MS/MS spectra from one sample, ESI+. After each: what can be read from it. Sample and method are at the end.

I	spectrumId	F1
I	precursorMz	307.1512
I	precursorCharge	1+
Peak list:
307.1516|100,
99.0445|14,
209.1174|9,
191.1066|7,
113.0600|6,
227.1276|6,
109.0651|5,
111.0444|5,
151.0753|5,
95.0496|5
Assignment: Ion C15H24NaO5+, likely [M+Na]+ of C15H24O5; structure open. Retention time: 6.4 min.
Peak assignments: m/z 95.0496 C6H7O+ | m/z 99.0445 C5H7O2+ | m/z 109.0651 C7H9O+ | m/z 111.0444 C6H7O2+ | m/z 113.0600 C6H9O2+ | m/z 151.0753 C9H11O2+ | m/z 191.1066 C12H15O2+ | m/z 209.1174 C12H17O3+ | m/z 227.1276 C12H19O4+ | m/z 307.1516 precursor

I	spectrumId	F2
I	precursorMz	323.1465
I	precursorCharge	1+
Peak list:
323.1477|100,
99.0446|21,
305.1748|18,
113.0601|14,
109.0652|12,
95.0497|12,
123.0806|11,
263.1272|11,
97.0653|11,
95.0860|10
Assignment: Ion C15H24NaO6+, likely [M+Na]+ of C15H24O6; structure open. Retention time: 6.4 min.
Peak assignments: m/z 95.0497 C6H7O+ | m/z 95.0860 C7H11+ | m/z 97.0653 C6H9O+ | m/z 99.0446 C5H7O2+ | m/z 109.0652 C7H9O+ | m/z 113.0601 C6H9O2+ | m/z 323.1477 precursor

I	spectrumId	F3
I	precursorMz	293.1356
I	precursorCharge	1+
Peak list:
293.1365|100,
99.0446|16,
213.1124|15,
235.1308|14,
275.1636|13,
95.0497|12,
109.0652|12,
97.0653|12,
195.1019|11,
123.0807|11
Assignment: Ion C14H22NaO5+, likely [M+Na]+ of C14H22O5; structure open. Retention time: 6.4 min.
Peak assignments: m/z 95.0497 C6H7O+ | m/z 97.0653 C6H9O+ | m/z 99.0446 C5H7O2+ | m/z 109.0652 C7H9O+ | m/z 195.1019 C11H15O3+ | m/z 213.1124 C11H17O4+ | m/z 235.1308 C12H20NaO3+ | m/z 293.1365 precursor

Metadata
Species named by the depositors: Lingulodinium
Acquired on: Q Exactive
Preparation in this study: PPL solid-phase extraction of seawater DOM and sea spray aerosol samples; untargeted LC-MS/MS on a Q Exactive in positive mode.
Method: positive mode
Material: sea spray aerosol (PPL extracted)
Setting: coastal pier, red tide bloom
Data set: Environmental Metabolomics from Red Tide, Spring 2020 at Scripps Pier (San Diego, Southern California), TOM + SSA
Keywords: DOM, TOM, Environmental Metabolomics, Sea Spray Aerosols, Red Tide, Dinoflagelate
